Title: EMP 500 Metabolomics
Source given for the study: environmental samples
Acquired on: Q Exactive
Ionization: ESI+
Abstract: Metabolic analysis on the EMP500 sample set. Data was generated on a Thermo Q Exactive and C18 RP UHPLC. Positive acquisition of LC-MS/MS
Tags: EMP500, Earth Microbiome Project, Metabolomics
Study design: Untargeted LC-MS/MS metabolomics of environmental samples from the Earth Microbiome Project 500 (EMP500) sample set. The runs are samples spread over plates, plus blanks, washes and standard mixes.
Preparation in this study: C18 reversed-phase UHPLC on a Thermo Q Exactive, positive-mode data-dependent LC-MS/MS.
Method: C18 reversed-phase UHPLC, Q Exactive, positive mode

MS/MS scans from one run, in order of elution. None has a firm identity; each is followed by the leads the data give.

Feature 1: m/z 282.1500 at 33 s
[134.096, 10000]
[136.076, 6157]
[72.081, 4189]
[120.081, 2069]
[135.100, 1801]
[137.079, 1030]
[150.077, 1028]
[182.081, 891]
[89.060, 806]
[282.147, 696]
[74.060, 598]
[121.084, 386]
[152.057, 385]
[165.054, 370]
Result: Low-mass fragments fit 134.096 C9H12N+, 120.081 C8H10N+, 89.060 C4H9O2+, 74.060 C3H8NO+, 72.081 C4H10N+. Formula candidates: C18H20NO2+ 0.11. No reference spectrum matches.

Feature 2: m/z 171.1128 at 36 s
[86.096, 10000] [C5H12N+ (C3H3NO2 lost)]
[143.118, 2690] [C7H15N2O+ (CO lost)]
[148.977, 2333]
[126.055, 2158] [C6H8NO2+ (C2H7N lost)]
[70.065, 1598] [C4H8N+]
[89.071, 1454] [C3H9N2O+ (C5H6O lost)]
[74.060, 1271] [C3H8NO+ (C5H7NO lost)]
[130.967, 1028]
[72.045, 925] [C3H6NO+ (C5H9NO lost)]
[129.102, 799] [C6H13N2O+ (C2H2O lost)]
[75.055, 697] [C2H7N2O+ (C6H8O lost)]
[125.961, 607]
[88.953, 591]
[171.112, 543] [precursor]
Result: C8H15N2O2+; most likely C8H14N2O2 as [M+H]+. No structure assigned. (p = 0.79)

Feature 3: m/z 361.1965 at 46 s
[86.096, 10000] [C5H12N+]
[361.198, 7407] [precursor]
[70.065, 4392] [C4H8N+]
[175.119, 4360] [C6H15N4O2+]
[185.165, 3633] [C10H21N2O+]
[72.081, 3062] [C4H10N+]
[112.087, 1411] [C5H10N3+]
[344.167, 1323]
[213.160, 1296] [C11H21N2O2+]
[60.056, 1232]
[148.060, 1168]
[199.180, 1142]
[157.108, 1062] [C6H13N4O+]
[87.100, 907]
Result: Ion formula probably C17H25N6O3+. Likely class: Carboxylic acids and derivatives. (p = 0.69).
Possible structures for C17H24N6O3 [M+H]+ (probability): N=C(N)NCCCC(N)C(=O)NC(Cc1c[nH]c2ccccc12)C(=O)O, p=0.39; tryptophylarginine, NC(N)=NCCCC(NC(=O)C(N)Cc1c[nH]c2ccccc12)C(=O)O, p=0.03; something else, p=0.58

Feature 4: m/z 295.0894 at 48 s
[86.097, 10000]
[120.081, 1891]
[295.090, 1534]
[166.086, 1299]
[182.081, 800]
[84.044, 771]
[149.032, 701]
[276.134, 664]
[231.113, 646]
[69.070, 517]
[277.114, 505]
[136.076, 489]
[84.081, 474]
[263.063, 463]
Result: Low-mass fragments fit 86.097 C5H12N+, 84.044 C4H6NO+, 69.070 C5H9+. Formula: undetermined. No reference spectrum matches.

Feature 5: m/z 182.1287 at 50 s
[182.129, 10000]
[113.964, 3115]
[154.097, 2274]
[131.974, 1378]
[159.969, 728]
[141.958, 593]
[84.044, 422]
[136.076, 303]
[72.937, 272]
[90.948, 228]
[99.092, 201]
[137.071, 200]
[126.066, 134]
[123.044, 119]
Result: Ion formula probably C9H16N3O+.

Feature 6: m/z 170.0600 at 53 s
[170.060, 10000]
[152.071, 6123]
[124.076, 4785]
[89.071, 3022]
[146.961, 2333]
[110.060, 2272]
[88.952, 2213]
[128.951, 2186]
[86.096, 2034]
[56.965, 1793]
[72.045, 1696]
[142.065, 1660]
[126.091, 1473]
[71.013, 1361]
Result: The ion is C11H8NO+. A better scan would help confirm this. Much of the strong signal is not assigned to this ion.

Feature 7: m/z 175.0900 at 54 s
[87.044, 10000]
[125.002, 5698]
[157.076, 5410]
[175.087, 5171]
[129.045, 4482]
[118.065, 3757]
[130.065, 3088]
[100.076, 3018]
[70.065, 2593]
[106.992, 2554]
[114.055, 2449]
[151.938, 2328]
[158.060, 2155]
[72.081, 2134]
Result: Low-mass fragments fit 72.081 C4H10N+, 70.065 C4H8N+. Formula: undetermined. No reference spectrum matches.

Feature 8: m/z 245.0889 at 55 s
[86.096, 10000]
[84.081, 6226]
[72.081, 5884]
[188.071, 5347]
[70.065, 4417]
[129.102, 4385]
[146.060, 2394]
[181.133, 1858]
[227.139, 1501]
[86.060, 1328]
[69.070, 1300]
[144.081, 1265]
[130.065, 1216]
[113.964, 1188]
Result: Low-mass fragments fit 144.081 C10H10N+, 130.065 C9H8N+, 86.096 C5H12N+, 86.060 C4H8NO+, 84.081 C5H10N+, 72.081 C4H10N+, 70.065 C4H8N+, 69.070 C5H9+. Formula: undetermined. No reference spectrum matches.

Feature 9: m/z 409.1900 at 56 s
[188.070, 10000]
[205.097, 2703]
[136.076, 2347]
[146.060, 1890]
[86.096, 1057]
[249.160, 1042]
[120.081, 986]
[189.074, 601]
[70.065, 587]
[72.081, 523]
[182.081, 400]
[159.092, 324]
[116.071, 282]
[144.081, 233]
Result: Low-mass fragments fit 120.081 C8H10N+, 86.096 C5H12N+, 72.081 C4H10N+, 70.065 C4H8N+. Formula candidates: C19H29N4O4S+ 0.13. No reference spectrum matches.

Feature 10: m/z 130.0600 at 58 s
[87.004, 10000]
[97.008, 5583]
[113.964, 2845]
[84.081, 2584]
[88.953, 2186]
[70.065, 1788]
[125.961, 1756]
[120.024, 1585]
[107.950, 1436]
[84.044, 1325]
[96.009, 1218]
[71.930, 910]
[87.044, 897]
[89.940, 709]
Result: Low-mass fragments fit 87.044 C4H7O2+, 84.044 C4H6NO+. Formula: undetermined. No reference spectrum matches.

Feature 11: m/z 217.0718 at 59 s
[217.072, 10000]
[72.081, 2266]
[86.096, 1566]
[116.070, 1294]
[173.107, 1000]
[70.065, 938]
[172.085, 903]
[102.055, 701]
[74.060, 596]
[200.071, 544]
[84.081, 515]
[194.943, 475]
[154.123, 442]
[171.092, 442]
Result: Low-mass fragments fit 116.070 C5H10NO2+, 102.055 C4H8NO2+, 86.096 C5H12N+, 74.060 C3H8NO+, 70.065 C4H8N+. Formula: undetermined. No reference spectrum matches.

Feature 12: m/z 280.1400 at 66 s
[164.093, 10000] [C7H10N5+]
[120.081, 2014] [C8H10N+]
[86.096, 1214] [C5H12N+]
[117.054, 871] [C5H9O3+]
[70.065, 850] [C4H8N+]
[166.086, 847] [C9H12NO2+]
[280.138, 725] [precursor]
[129.102, 657] [C6H13N2O+]
[72.081, 651] [C4H10N+]
[84.081, 542] [C5H10N+]
[98.060, 413] [C5H8NO+]
[235.108, 390]
[262.108, 366]
[99.044, 362]
Result: Ion formula probably C12H18N5O3+. (p = 0.61).
Possible structures for C12H17N5O3 [M+H]+ (probability): CN(C)c1ncnc2c1ncn2C1CC(O)C(CO)O1, p=0.08; N6-Ethyl-deoxyadenosine, CCNc1ncnc2c1ncn2C1CC(O)C(CO)O1, p=0.04; something else, p=0.88

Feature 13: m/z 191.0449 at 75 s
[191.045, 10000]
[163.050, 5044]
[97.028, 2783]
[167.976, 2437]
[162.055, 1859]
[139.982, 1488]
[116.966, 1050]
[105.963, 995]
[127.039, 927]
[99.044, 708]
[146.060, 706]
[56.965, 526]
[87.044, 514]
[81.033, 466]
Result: C9H7N2O3+; most likely C9H6N2O3 as [M+H]+. No structure assigned.

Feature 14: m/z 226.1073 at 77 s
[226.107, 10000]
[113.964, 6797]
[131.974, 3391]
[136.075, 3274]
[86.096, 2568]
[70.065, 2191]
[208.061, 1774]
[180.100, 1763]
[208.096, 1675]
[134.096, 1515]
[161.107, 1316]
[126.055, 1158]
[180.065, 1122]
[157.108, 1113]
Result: Ion formula probably C11H16NO4+. This ion alone may not settle the call.

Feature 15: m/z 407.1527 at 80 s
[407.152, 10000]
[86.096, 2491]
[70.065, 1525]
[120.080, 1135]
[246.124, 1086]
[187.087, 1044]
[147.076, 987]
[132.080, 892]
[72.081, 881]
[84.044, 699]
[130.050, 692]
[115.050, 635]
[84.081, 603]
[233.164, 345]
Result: Low-mass fragments fit 147.076 C5H11N2O3+, 132.080 C9H10N+, 130.050 C5H8NO3+, 120.080 C8H10N+, 115.050 C4H7N2O2+, 86.096 C5H12N+, 84.081 C5H10N+, 84.044 C4H6NO+, 72.081 C4H10N+, 70.065 C4H8N+. Formula: undetermined. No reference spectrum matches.

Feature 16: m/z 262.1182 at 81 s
[188.070, 10000] [C11H10NO2+ (C2H6N2O lost)]
[132.081, 3174] [C9H10N+]
[205.097, 3010] [C11H13N2O2+ (C2H3NO lost)]
[70.065, 2517] [C4H8N+]
[216.113, 2306] [C12H14N3O+ (CH2O2 lost)]
[104.053, 1798]
[130.065, 1759] [C9H8N+]
[120.081, 1573] [C8H10N+]
[146.060, 1567] [C9H8NO+]
[85.040, 1437] [C3H5N2O+]
[86.096, 1427] [C5H12N+]
[262.118, 1309] [precursor]
[244.108, 930] [C13H14N3O2+ (H2O lost)]
[187.086, 842] [C11H11N2O+ (C2H5NO2 lost)]
Result: [M+H]+ of C13H15N3O3; a weak lead is Glycyl-tryptophan, NCC(=O)NC(Cc1c[nH]c2ccccc12)C(=O)O or something close to it. Likely class: Carboxylic acids and derivatives. (p = 0.65).
Possible structures for C13H15N3O3 [M+H]+ (probability): Glycyl-tryptophan, NCC(=O)NC(Cc1c[nH]c2ccccc12)C(=O)O, p=0.65; something else, p=0.35

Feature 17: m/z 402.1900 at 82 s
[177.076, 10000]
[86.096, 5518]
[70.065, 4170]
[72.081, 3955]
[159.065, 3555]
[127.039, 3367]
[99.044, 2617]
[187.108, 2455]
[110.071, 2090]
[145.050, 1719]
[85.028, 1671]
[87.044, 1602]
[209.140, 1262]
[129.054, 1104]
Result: Low-mass fragments fit 87.044 C4H7O2+, 86.096 C5H12N+, 85.028 C4H5O2+, 72.081 C4H10N+, 70.065 C4H8N+. Formula: undetermined. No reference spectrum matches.

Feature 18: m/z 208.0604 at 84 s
[162.055, 10000] [C9H8NO2+ (CH2O2 lost)]
[84.960, 1040]
[143.997, 574]
[190.050, 554] [C10H8NO3+ (H2O lost)]
[208.059, 520] [precursor]
[163.059, 422]
[184.969, 379]
[149.060, 346]
[86.096, 344]
[190.122, 308]
[102.970, 231]
[84.081, 202]
Result: C10H10NO4+; most likely C10H9NO4 as [M+H]+. No structure assigned. (p = 0.90)

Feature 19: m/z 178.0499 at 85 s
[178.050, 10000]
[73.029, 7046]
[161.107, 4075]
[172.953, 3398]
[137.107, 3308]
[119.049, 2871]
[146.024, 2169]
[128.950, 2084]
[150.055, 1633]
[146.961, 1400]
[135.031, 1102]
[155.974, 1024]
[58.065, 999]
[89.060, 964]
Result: Ion formula probably C9H8NO3+.

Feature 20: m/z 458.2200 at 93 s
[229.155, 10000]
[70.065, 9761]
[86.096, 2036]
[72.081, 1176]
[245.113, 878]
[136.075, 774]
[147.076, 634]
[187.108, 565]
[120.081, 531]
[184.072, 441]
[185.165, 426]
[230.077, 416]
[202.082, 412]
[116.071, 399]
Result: Low-mass fragments fit 147.076 C5H11N2O3+, 120.081 C8H10N+, 86.096 C5H12N+, 72.081 C4H10N+, 70.065 C4H8N+. Formula: undetermined. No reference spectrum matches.

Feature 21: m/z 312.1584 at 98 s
[312.159, 10000] [precursor]
[89.060, 2094]
[73.029, 1963] [C3H5O2+]
[86.096, 1930] [C5H12N+]
[120.081, 1481] [C8H10N+]
[129.102, 1260]
[70.065, 1256] [C4H8N+]
[84.081, 1116] [C5H10N+]
[72.081, 1102] [C4H10N+]
[136.076, 1027] [C8H10NO+]
[133.086, 986]
[110.071, 588]
[84.044, 508] [C4H6NO+]
[176.999, 490]
Result: Ion formula probably C19H22NO3+. (p = 0.54)

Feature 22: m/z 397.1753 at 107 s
[397.176, 10000] [precursor]
[238.086, 9941] [C15H12NO2+]
[86.097, 1126] [C5H12N+]
[70.065, 925] [C4H8N+]
[379.165, 891] [C22H23N2O4+ (H2O lost)]
[237.123, 803] [C12H17N2O3+]
[214.086, 793] [C13H12NO2+]
[239.090, 687]
[136.076, 624] [C8H10NO+]
[280.133, 540] [C18H18NO2+]
[160.097, 436] [C7H14NO3+]
[72.081, 423] [C4H10N+]
[319.143, 421] [C20H19N2O2+ (C2H6O3 lost)]
[120.081, 416] [C8H10N+]
Result: C22H25N2O5+; most likely C22H24N2O5 as [M+H]+. No structure assigned. (p = 0.82).
Possible structures for C22H24N2O5 [M+H]+ (probability): COC(=O)C1(O)CC23C=CCN4CCC5(c6ccc7c(c6NC15CC2)OCO7)C43, p=0.06; COC(=O)C12CCC34CCCN5CC(C(=O)C3)C1(c1ccc3c(c1N2)OCO3)C54, p=0.05; CC1=C2NC3C4C(CC(=O)O)OCC=C5CN6CCC3(C2=CC(=O)C1=O)C6CC54, p=0.04; something else, p=0.85

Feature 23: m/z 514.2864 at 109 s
[70.065, 10000] [C4H8N+]
[187.108, 7466] [C8H15N2O3+]
[72.081, 4124] [C4H10N+]
[86.096, 3728] [C5H12N+]
[245.113, 1952] [C10H17N2O5+]
[215.139, 1210] [C10H19N2O3+]
[136.076, 994] [C8H10NO+]
[229.119, 975] [C10H17N2O4+]
[173.092, 952] [C7H13N2O3+]
[169.133, 839] [C9H17N2O+]
[120.081, 819] [C8H10N+]
[203.103, 768] [C8H15N2O4+]
[197.128, 762] [C10H17N2O2+]
[183.149, 704] [C10H19N2O+]
Result: Ion formula probably C23H40N5O8+. (p = 0.69)

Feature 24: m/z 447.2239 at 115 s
[86.096, 10000] [C5H12N+]
[70.065, 4302] [C4H8N+]
[187.108, 3462] [C8H15N2O3+]
[272.175, 2917] [C16H22N3O+]
[159.092, 1793] [C10H11N2+]
[72.081, 1783] [C4H10N+]
[255.149, 1331] [C16H19N2O+]
[247.111, 1298]
[120.081, 1205] [C8H10N+]
[187.087, 962] [C11H11N2O+]
[170.060, 951] [C11H8NO+]
[141.102, 779] [C7H13N2O+]
[130.065, 762] [C9H8N+]
[129.102, 709] [C6H13N2O+]
Result: [M+H]+ of C22H30N4O6; a weak lead is CCC(C)C(N)C(=O)NC(Cc1c[nH]c2ccccc12)C(=O)NC(CCC(=O)O)C(=O)O or something close to it. Likely class: Polypeptides. (p = 0.52).
Possible structures for C22H30N4O6 [M+H]+ (probability): CCC(C)C(N)C(=O)NC(Cc1c[nH]c2ccccc12)C(=O)NC(CCC(=O)O)C(=O)O, p=0.32; CC(C)CC(N)C(=O)NC(Cc1c[nH]c2ccccc12)C(=O)NC(CCC(=O)O)C(=O)O, p=0.05; something else, p=0.63

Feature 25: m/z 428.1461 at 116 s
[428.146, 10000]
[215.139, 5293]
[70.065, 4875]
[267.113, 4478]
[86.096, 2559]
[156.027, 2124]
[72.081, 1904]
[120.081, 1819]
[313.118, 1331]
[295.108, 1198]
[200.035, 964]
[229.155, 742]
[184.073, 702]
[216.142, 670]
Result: Low-mass fragments fit 120.081 C8H10N+, 86.096 C5H12N+, 72.081 C4H10N+, 70.065 C4H8N+. Formula candidates: C18H26N3O7S+ 0.17. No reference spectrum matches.

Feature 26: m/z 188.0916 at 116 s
[138.091, 10000]
[69.070, 9731] [C5H9+]
[170.118, 5088]
[110.096, 4868] [C7H12N+ (CH2O4 lost)]
[142.086, 4116] [C7H12NO2+ (CH2O2 lost)]
[156.102, 3660]
[74.024, 3538] [C2H4NO2+]
[146.060, 2323]
[188.090, 1859] [precursor]
[86.096, 1621] [C5H12N+]
[110.060, 1520] [C6H8NO+ (C2H6O3 lost)]
[160.076, 1272]
[140.107, 1130]
[86.024, 1069] [C3H4NO2+]
Result: C8H14NO4+; most likely C8H13NO4 as [M+H]+. No structure assigned. (p = 0.81)

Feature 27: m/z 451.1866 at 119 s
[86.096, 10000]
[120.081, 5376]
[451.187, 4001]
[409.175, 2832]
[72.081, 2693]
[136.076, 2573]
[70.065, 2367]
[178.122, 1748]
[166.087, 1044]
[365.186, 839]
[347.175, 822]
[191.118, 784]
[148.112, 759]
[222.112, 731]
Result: Losses from the precursor: C2H2O to 409.175. Low-mass fragments fit 148.112 C10H14N+, 120.081 C8H10N+, 86.096 C5H12N+, 72.081 C4H10N+, 70.065 C4H8N+. Formula candidates: C25H27N2O6+ 0.15. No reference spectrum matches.

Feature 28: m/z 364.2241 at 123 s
[120.081, 10000] [C8H10N+]
[72.081, 8530] [C4H10N+]
[86.096, 7202] [C5H12N+]
[219.150, 4592] [C13H19N2O+]
[70.065, 4126] [C4H8N+]
[171.149, 3684] [C9H19N2O+]
[247.144, 1354] [C14H19N2O2+]
[132.081, 1252] [C9H10N+]
[199.144, 1193] [C10H19N2O2+]
[84.081, 865] [C5H10N+]
[88.039, 831] [C3H6NO2+]
[216.066, 828]
[155.119, 764] [C8H15N2O+]
[216.143, 757]
Result: [M+H]+ of C19H29N3O4; a weak lead is Val-Phe-Val, CC(C)C(N)C(=O)NC(Cc1ccccc1)C(=O)NC(C(=O)O)C(C)C or something close to it. Likely class: Polypeptides. (p = 0.52).
Possible structures for C19H29N3O4 [M+H]+ (probability): Phe-Val-Val, CC(C)C(NC(=O)C(NC(=O)C(N)Cc1ccccc1)C(C)C)C(=O)O, p=0.30; Val-Phe-Val, CC(C)C(N)C(=O)NC(Cc1ccccc1)C(=O)NC(C(=O)O)C(C)C, p=0.05; something else, p=0.65

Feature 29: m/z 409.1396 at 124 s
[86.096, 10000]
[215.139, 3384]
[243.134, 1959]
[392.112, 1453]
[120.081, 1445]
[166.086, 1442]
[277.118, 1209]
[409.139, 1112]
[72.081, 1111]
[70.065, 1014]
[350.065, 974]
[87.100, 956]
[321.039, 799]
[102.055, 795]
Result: Formula candidates: C22H21N2O6+ 0.64; C17H26N2NaO6S+ 0.14. Under C22H21N2O6+: fragments: 392.112 C22H18NO6+, 350.065 C19H12NO6+, 277.118 C14H17N2O4+, 166.086 C9H12NO2+, 120.081 C8H10N+, 102.055 C4H8NO2+, 86.096 C5H12N+, 72.081 C4H10N+, 70.065 C4H8N+. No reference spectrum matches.
